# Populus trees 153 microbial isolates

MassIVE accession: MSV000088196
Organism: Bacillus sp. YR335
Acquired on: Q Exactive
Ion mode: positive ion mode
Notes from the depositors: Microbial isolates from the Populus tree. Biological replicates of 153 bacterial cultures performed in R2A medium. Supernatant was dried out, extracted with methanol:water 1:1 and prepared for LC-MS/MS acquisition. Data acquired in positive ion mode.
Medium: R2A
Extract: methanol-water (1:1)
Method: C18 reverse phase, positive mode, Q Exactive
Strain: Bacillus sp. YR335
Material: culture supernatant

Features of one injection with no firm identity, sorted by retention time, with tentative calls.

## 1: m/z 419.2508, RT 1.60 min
100.039 / 3 | 102.091 / 8 C5H12NO+ | 110.071 / 3 | 119.118 / 9 C5H15N2O+ | 129.102 / 3 | 154.087 / 6 C8H12NO2+ | 165.103 / 7 C9H13N2O+ | 183.113 / 3 | 184.097 / 3 | 201.124 / 97 C9H17N2O3+ | 202.108 / 2 | 202.127 / 6 | 245.150 / 2 | 261.109 / 3 | 283.129 / 20 | 301.140 / 68 C13H21N2O6+ | 302.143 / 6 | 319.234 / 100 C14H31N4O4+ | 320.238 / 12 | 419.251 / 26 C18H35N4O7+ precursor
ID: [M+H]+ of C18H34N4O7; best candidate, uncertain: bisucaberin B, NCCCCCN(O)C(=O)CCC(=O)NCCCCCN(O)C(=O)CCC(=O)O. Class: Fatty Acyls. (p = 0.60).
Structure candidates for C18H34N4O7 [M+H]+, most likely first: bisucaberin B, NCCCCCN(O)C(=O)CCC(=O)NCCCCCN(O)C(=O)CCC(=O)O 0.60 | something else 0.40

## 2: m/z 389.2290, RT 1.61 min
110.071 / 10 | 128.107 / 11 C7H14NO+ | 129.102 / 27 | 130.086 / 10 C6H12NO2+ | 132.102 / 8 C6H14NO2+ | 142.123 / 16 C8H16NO+ | 147.113 / 11 C6H15N2O2+ | 164.107 / 17 C10H14NO+ | 175.119 / 14 | 196.133 / 24 C11H18NO2+ | 210.113 / 19 C11H16NO3+ | 212.128 / 13 C11H18NO3+ | 227.139 / 16 C11H19N2O3+ | 230.139 / 27 C11H20NO4+ | 234.145 / 17 | 244.118 / 48 C11H18NO5+ | 245.186 / 15 C12H25N2O3+ | 256.118 / 9 C12H18NO5+ | 276.168 / 22 | 277.192 / 9 C16H25N2O2+ | 305.150 / 20 C16H21N2O4+ | 323.197 / 100 C17H27N2O4+ | 324.201 / 8 | 353.173 / 17 | 353.207 / 30 C18H29N2O5+ | 371.182 / 13 | 371.218 / 21 C18H31N2O6+ | 389.224 / 12 C18H33N2O7+ precursor
ID: C18H33N2O7+; most likely C18H32N2O7 as [M+H]+. No structure assigned. (p = 0.86)

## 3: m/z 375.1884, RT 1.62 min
120.081 / 3 | 128.082 / 5 C5H10N3O+ | 129.102 / 7 | 130.086 / 3 C6H12NO2+ | 138.066 / 3 C6H8N3O+ | 147.113 / 5 C6H15N2O2+ | 156.077 / 3 C6H10N3O2+ | 156.114 / 5 C7H14N3O+ | 174.088 / 7 C6H12N3O3+ | 182.093 / 3 C8H12N3O2+ | 192.138 / 3 C12H18NO+ | 216.098 / 3 C8H14N3O4+ | 227.139 / 5 C11H19N2O3+ | 230.139 / 3 C11H20NO4+ | 241.203 / 3 C12H25N4O+ | 244.093 / 4 C9H14N3O5+ | 245.096 / 6 | 251.187 / 4 C13H23N4O+ | 262.104 / 24 C9H16N3O6+ | 279.138 / 3 | 283.129 / 3 C13H19N2O5+ | 285.192 / 3 C13H25N4O3+ | 287.172 / 26 C12H23N4O4+ | 295.177 / 11 C14H23N4O3+ | 312.192 / 3 | 313.188 / 12 C14H25N4O4+ | 357.178 / 10 C15H25N4O6+ | 375.188 / 100 C15H27N4O7+ precursor
ID: Best ion formula, uncertain: C15H27N4O7+. (p = 0.64)

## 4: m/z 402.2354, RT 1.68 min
156.113 / 3 | 158.093 / 4 C6H12N3O2+ | 175.119 / 22 C6H15N4O2+ | 200.128 / 4 | 228.123 / 3 | 271.177 / 5 C12H23N4O3+ | 288.203 / 100 C12H26N5O3+ | 289.207 / 9 | 402.235 / 30 C17H32N5O6+ precursor
ID: C17H32N5O6+; most likely C17H31N5O6 as [M+H]+. No structure assigned. A better scan would help confirm this. (p = 0.77)

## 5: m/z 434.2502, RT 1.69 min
110.071 / 10 C5H8N3+ | 115.039 / 3 | 116.071 / 4 | 126.091 / 8 C7H12NO+ | 129.102 / 18 | 130.050 / 6 C5H8NO3+ | 147.076 / 4 C5H11N2O3+ | 148.061 / 6 C5H10NO4+ | 158.093 / 6 C6H12N3O2+ | 168.102 / 13 C9H14NO2+ | 170.081 / 7 C8H12NO3+ | 175.119 / 6 | 184.097 / 6 C9H14NO3+ | 189.076 / 26 C8H13O5+ | 204.087 / 4 C8H14NO5+ | 212.092 / 4 | 225.124 / 100 C11H17N2O3+ | 226.127 / 7 | 242.139 / 19 C12H20NO4+ | 243.135 / 4 | 275.124 / 4 | 288.145 / 4 C13H22NO6+ | 299.161 / 23 C14H23N2O5+ | 324.192 / 6 C16H26N3O4+ | 335.181 / 4 C14H27N2O7+ | 342.203 / 13 C16H28N3O5+ | 416.240 / 6 C19H34N3O7+ | 434.251 / 19 C19H36N3O8+ precursor
ID: Best ion formula, uncertain: C19H36N3O8+. (p = 0.67)

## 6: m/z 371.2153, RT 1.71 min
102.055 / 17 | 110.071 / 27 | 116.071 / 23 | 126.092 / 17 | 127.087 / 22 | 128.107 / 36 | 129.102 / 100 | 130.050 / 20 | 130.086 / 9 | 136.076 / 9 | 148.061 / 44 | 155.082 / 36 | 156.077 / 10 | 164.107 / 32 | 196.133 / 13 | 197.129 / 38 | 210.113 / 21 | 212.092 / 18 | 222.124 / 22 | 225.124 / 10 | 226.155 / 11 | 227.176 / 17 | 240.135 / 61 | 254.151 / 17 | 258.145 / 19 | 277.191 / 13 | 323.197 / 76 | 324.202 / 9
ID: Fragments with one fitting formula: 164.107 C10H14NO+, 156.077 C6H10N3O2+, 155.082 C7H11N2O2+, 148.061 C5H10NO4+, 136.076 C8H10NO+, 130.086 C6H12NO2+, 130.050 C5H8NO3+, 128.107 C7H14NO+, 127.087 C6H11N2O+, 126.092 C7H12NO+, 116.071 C5H10NO2+, 110.071 C5H8N3+, 102.055 C4H8NO2+. Possible markers: 110.071 (histidine immonium).

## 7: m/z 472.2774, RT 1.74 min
102.055 / 10 C4H8NO2+ | 110.071 / 22 C5H8N3+ | 116.071 / 21 C5H10NO2+ | 120.081 / 19 | 129.102 / 50 | 130.086 / 11 C6H12NO2+ | 136.076 / 11 C8H10NO+ | 157.097 / 13 C7H13N2O2+ | 167.082 / 52 C8H11N2O2+ | 175.108 / 16 C7H15N2O3+ | 175.119 / 24 C6H15N4O2+ | 185.092 / 76 C8H13N2O3+ | 185.165 / 21 C10H21N2O+ | 195.149 / 10 C11H19N2O+ | 201.124 / 12 C9H17N2O3+ | 211.108 / 20 C10H15N2O3+ | 213.160 / 38 C11H21N2O2+ | 225.124 / 15 C11H17N2O3+ | 229.155 / 30 C11H21N2O3+ | 263.176 / 16 C15H23N2O2+ | 280.166 / 93 C14H22N3O3+ | 291.171 / 13 C16H23N2O3+ | 298.177 / 100 C14H24N3O4+ | 358.209 / 17 C15H28N5O5+ | 369.250 / 33 C18H33N4O4+ | 397.245 / 25 C19H33N4O5+ | 407.161 / 16 | 472.278 / 32 C21H38N5O7+ precursor
ID: Best ion formula, uncertain: C21H38N5O7+. (p = 0.75)

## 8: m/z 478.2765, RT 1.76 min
116.071 / 22 C5H10NO2+ | 129.102 / 13 | 171.149 / 10 C9H19N2O+ | 180.102 / 9 C10H14NO2+ | 198.113 / 10 C10H16NO3+ | 199.144 / 14 C10H19N2O2+ | 215.140 / 12 C10H19N2O3+ | 216.124 / 22 C10H18NO4+ | 249.160 / 95 C14H21N2O2+ | 251.140 / 20 C13H19N2O3+ | 261.160 / 14 C15H21N2O2+ | 277.155 / 100 | 278.159 / 12 | 279.135 / 38 | 279.171 / 42 | 287.111 / 9 | 289.155 / 23 | 295.166 / 16 | 297.181 / 37 C15H25N2O4+ | 299.161 / 17 C14H23N2O5+ | 307.166 / 26 | 315.192 / 15 C15H27N2O5+ | 317.172 / 13 C14H25N2O6+ | 325.177 / 16 | 394.234 / 98 C20H32N3O5+ | 395.238 / 14 | 406.235 / 27 C21H32N3O5+ | 424.245 / 42 C21H34N3O6+
ID: C21H40N3O9+; most likely C21H39N3O9 as [M+H]+. No structure assigned. (p = 0.72).
Structure candidates for C21H39N3O9 [M+H]+, most likely first: CC(C)C(NC(=O)C(NC(=O)C(NCC(=O)C(O)C(O)C(O)CO)C(C)C)C(C)C)C(=O)O (in silico) 0.12 | something else 0.88

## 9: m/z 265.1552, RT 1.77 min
104.053 / 2 | 116.071 / 3 | 117.055 / 7 C5H9O3+ | 120.081 / 44 | 121.084 / 3 | 143.071 / 87 C7H11O3+ | 144.066 / 7 C6H10NO3+ | 144.074 / 4 | 145.069 / 2 | 161.081 / 16 | 166.087 / 100 C9H12NO2+ | 167.090 / 6 | 198.076 / 3 | 219.150 / 6 C13H19N2O+ | 220.109 / 2 | 265.155 / 15 C14H21N2O3+ precursor
ID: C14H21N2O3+; most likely C14H20N2O3 as [M+H]+. No structure assigned. Class: Carboxylic acids and derivatives. (p = 0.82)

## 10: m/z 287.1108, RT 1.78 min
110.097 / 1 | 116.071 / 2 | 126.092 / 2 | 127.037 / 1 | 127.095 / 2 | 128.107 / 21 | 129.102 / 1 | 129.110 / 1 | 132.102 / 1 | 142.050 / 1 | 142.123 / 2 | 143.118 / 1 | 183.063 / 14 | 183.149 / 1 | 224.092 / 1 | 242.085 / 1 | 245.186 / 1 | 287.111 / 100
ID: Fragments with one fitting formula: 128.107 C7H14NO+, 126.092 C7H12NO+, 116.071 C5H10NO2+.

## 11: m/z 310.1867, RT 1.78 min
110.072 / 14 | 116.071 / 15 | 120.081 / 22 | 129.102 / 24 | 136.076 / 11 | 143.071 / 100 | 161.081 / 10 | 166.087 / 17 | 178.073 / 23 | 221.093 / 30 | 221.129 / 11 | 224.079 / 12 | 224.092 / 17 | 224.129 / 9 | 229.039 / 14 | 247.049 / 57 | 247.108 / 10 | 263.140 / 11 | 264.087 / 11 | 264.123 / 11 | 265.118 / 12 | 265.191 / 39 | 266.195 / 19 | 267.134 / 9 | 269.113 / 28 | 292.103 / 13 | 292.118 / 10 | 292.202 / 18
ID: Fragments with one fitting formula: 161.081 C7H13O4+, 116.071 C5H10NO2+, 110.072 C5H8N3+.

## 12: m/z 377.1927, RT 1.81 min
112.076 / 52 C6H10NO+ | 189.076 / 3 | 196.097 / 5 C10H14NO3+ | 211.144 / 5 C11H19N2O2+ | 214.108 / 4 | 215.139 / 40 C10H19N2O3+ | 216.143 / 2 | 224.092 / 2 | 232.118 / 5 C10H18NO5+ | 233.129 / 3 | 239.139 / 3 | 257.150 / 100 C12H21N2O4+ | 258.154 / 8 | 279.134 / 3 | 293.150 / 2 | 323.161 / 2 | 341.171 / 74 C16H25N2O6+ | 342.175 / 8 | 359.182 / 4 C16H27N2O7+ | 377.193 / 4 C16H29N2O8+ precursor
ID: C16H29N2O8+; most likely C16H28N2O8 as [M+H]+. No structure assigned. (p = 0.77)

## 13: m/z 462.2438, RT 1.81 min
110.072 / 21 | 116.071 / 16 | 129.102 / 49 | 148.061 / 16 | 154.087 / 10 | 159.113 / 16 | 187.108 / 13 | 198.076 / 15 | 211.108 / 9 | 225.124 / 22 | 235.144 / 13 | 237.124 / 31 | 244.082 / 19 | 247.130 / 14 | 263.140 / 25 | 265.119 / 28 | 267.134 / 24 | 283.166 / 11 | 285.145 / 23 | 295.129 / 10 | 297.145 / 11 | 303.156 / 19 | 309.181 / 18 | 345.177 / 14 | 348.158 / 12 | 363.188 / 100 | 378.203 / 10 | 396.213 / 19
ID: Fragments with one fitting formula: 159.113 C7H15N2O2+, 154.087 C8H12NO2+, 148.061 C5H10NO4+, 116.071 C5H10NO2+, 110.072 C5H8N3+. Possible markers: 110.072 (histidine immonium).

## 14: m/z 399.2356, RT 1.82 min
110.072 / 3 C5H8N3+ | 116.071 / 3 C5H10NO2+ | 129.102 / 6 | 130.087 / 3 C6H12NO2+ | 132.102 / 3 C6H14NO2+ | 147.113 / 3 C6H15N2O2+ | 164.107 / 3 C10H14NO+ | 179.118 / 3 C10H15N2O+ | 180.102 / 3 C10H14NO2+ | 195.150 / 7 C11H19N2O+ | 207.113 / 3 C11H15N2O2+ | 209.093 / 4 C10H13N2O3+ | 224.092 / 4 C11H14NO4+ | 225.124 / 8 C11H17N2O3+ | 240.146 / 3 C10H18N5O2+ | 241.155 / 12 C12H21N2O3+ | 243.134 / 7 C11H19N2O4+ | 245.114 / 3 C10H17N2O5+ | 251.114 / 5 C11H15N4O3+ | 252.124 / 3 | 268.141 / 11 C11H18N5O3+ | 279.133 / 4 | 283.129 / 3 | 286.152 / 59 C11H20N5O4+ | 287.155 / 4 | 338.208 / 6 | 356.219 / 10 | 399.236 / 100 C17H31N6O5+ precursor
ID: Best ion formula, uncertain: C17H31N6O5+. (p = 0.64)

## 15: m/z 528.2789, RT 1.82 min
110.072 / 5 C5H8N3+ | 112.087 / 2 C5H10N3+ | 115.087 / 3 C5H11N2O+ | 116.071 / 2 C5H10NO2+ | 120.081 / 2 | 129.102 / 5 | 136.076 / 2 C8H10NO+ | 156.077 / 5 C6H10N3O2+ | 166.086 / 2 C9H12NO2+ | 175.119 / 4 C6H15N4O2+ | 229.155 / 4 C11H21N2O3+ | 241.082 / 5 C10H13N2O5+ | 263.139 / 4 C14H19N2O3+ | 265.155 / 4 C14H21N2O3+ | 271.177 / 7 C12H23N4O3+ | 288.204 / 3 C12H26N5O3+ | 300.119 / 2 C12H18N3O6+ | 301.121 / 2 | 304.169 / 2 | 366.215 / 2 | 380.158 / 6 C16H22N5O6+ | 397.184 / 4 C16H25N6O6+ | 415.194 / 51 C16H27N6O7+ | 416.198 / 6 | 468.247 / 2 | 469.229 / 2 C21H33N4O8+ | 485.274 / 3 C21H37N6O7+ | 528.279 / 100 C22H38N7O8+ precursor
ID: C22H38N7O8+; most likely C22H37N7O8 as [M+H]+. No structure assigned. (p = 0.75)

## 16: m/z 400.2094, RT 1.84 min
110.071 / 19 C5H8N3+ | 116.071 / 14 C5H10NO2+ | 126.092 / 16 C7H12NO+ | 128.071 / 12 C6H10NO2+ | 129.102 / 47 | 130.086 / 15 C6H12NO2+ | 132.102 / 12 C6H14NO2+ | 147.113 / 17 C6H15N2O2+ | 164.107 / 15 C10H14NO+ | 175.119 / 11 | 179.118 / 14 C10H15N2O+ | 180.102 / 20 C10H14NO2+ | 182.118 / 16 C10H16NO2+ | 192.102 / 20 C11H14NO2+ | 195.150 / 38 C11H19N2O+ | 207.113 / 19 C11H15N2O2+ | 224.092 / 19 C11H14NO4+ | 225.124 / 50 C11H17N2O3+ | 241.155 / 67 C12H21N2O3+ | 243.134 / 44 C11H19N2O4+ | 268.141 / 18 C13H20N2O4+• | 286.151 / 100 C13H22N2O5+• | 287.155 / 24 | 310.213 / 11 C16H28N3O3+ | 338.208 / 31 C17H28N3O4+ | 339.192 / 12 C17H27N2O5+ | 356.219 / 46 C17H30N3O5+ | 400.209 / 33 C18H30N3O7+ precursor
ID: Best ion formula, uncertain: C18H30N3O7+. (p = 0.51)

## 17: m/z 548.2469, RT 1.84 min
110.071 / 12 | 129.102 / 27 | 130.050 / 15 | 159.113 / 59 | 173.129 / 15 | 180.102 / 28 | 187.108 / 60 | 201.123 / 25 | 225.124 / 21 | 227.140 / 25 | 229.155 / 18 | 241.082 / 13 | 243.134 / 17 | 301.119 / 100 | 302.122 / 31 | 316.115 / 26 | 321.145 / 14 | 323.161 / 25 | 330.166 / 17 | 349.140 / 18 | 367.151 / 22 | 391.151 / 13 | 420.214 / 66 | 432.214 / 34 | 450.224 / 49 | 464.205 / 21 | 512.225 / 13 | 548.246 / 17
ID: Neutral losses: 2 H2O to 512.225. Fragments with one fitting formula: 173.129 C8H17N2O2+, 159.113 C7H15N2O2+, 130.050 C5H8NO3+, 110.071 C5H8N3+. Formula candidates: C24H34N7O8+ (score 0.17, explains 100%).

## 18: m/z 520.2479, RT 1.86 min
110.071 / 16 C5H8N3+ | 116.071 / 11 C5H10NO2+ | 120.081 / 20 | 129.102 / 42 | 130.087 / 11 C6H12NO2+ | 136.076 / 14 C8H10NO+ | 147.113 / 8 C6H15N2O2+ | 175.119 / 8 | 183.150 / 8 C10H19N2O+ | 199.108 / 8 C9H15N2O3+ | 214.108 / 8 C10H16NO4+ | 225.124 / 29 C11H17N2O3+ | 227.103 / 12 C10H15N2O4+ | 231.113 / 8 C13H15N2O2+ | 232.118 / 9 C10H18NO5+ | 243.134 / 8 C11H19N2O4+ | 317.114 / 13 | 339.156 / 9 C16H23N2O6+ | 353.134 / 8 | 358.197 / 15 C16H28N3O6+ | 375.156 / 11 C19H23N2O6+ | 436.208 / 99 C21H30N3O7+ | 437.213 / 12 | 448.208 / 23 C22H30N3O7+ | 466.219 / 27 C22H32N3O8+ | 477.244 / 16 C21H37N2O10+ | 484.230 / 100 C22H34N3O9+ | 485.233 / 15
ID: Best ion formula, uncertain: C22H38N3O11+. (p = 0.64)

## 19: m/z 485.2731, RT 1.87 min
126.092 / 3 | 129.102 / 2 | 175.119 / 22 C6H15N4O2+ | 197.129 / 3 | 212.092 / 8 C10H14NO4+ | 284.172 / 2 | 311.161 / 6 C15H23N2O5+ | 353.230 / 4 C16H29N6O3+ | 354.214 / 4 | 371.241 / 100 C16H31N6O4+ | 372.244 / 11 | 485.273 / 52 C21H37N6O7+ precursor
ID: Best ion formula, uncertain: C21H37N6O7+. (p = 0.59)
